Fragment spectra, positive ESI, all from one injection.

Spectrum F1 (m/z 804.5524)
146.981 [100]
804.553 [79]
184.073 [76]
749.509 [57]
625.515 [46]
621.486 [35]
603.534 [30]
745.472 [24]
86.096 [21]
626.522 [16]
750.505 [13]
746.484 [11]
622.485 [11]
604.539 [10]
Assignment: Ion formula C46H79NO8P+; adduct and structure open. Class: Glycerophospholipids. This scan alone may not settle the call. Estimated probability 0.91. Eluted at 481 s.

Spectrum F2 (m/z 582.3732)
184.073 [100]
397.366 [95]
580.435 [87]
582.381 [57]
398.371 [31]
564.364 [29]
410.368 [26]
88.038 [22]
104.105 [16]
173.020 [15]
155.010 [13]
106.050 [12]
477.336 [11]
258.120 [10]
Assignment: Neutral losses: H2O to 564.364. Low-mass fragments fit 106.050 C3H8NO3+, 88.038 C3H6NO2+. Eluted at 490 s.

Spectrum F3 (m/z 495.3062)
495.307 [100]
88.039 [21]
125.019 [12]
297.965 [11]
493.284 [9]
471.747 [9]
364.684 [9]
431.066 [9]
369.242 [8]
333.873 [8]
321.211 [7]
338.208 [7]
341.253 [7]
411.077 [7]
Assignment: Tentative composition C29H44NaO5+. This ion alone may not settle the call. Eluted at 491 s.

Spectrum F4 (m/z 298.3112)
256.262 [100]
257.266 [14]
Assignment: Neutral losses: C3H6 to 256.262. Ion C19H40NO+, likely [M+H]+ of C19H39NO; structure open. Estimated probability 0.88. Eluted at 503 s.

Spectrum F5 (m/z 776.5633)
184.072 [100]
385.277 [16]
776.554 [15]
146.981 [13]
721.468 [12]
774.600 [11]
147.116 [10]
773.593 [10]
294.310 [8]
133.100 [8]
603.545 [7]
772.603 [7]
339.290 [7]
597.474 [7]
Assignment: Low-mass fragments fit 147.116 C11H15+, 133.100 C10H13+. Eluted at 507 s.

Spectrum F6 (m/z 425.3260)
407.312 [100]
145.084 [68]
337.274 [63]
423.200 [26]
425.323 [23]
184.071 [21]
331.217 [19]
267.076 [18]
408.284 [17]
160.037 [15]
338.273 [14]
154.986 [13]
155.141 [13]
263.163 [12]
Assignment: Neutral losses: H2O to 407.312. Peaks explained: 407.312 C25H43O4+, 337.274 C21H37O3+, 155.141 C10H19O+. Tentative composition C25H45O5+. Eluted at 510 s.

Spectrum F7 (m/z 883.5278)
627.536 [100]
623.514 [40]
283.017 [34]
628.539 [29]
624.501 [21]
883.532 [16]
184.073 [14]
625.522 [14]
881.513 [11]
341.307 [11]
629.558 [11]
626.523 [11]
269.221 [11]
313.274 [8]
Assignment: Fragment formulas: 627.536 C41H71O4+, 313.274 C19H37O3+, 283.017 C6H13NaO9P+. Probably PI 36:3, C45H81O13P, as [M+Na]+. Estimated probability 0.75. Eluted at 513 s.

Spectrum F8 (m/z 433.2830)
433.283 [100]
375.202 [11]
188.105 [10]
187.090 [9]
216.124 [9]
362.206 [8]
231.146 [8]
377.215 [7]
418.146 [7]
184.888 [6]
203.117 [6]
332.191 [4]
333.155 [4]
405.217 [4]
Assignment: Tentative composition C28H37N2O2+. This scan alone may not settle the call. Eluted at 515 s.

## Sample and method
Organism: Mus musculus
Mass spectrometer: Bruker impact HD (Q-TOF)
Study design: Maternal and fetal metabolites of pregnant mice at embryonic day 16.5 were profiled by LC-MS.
Sample metadata: time: embryonic day 16.5
Dataset: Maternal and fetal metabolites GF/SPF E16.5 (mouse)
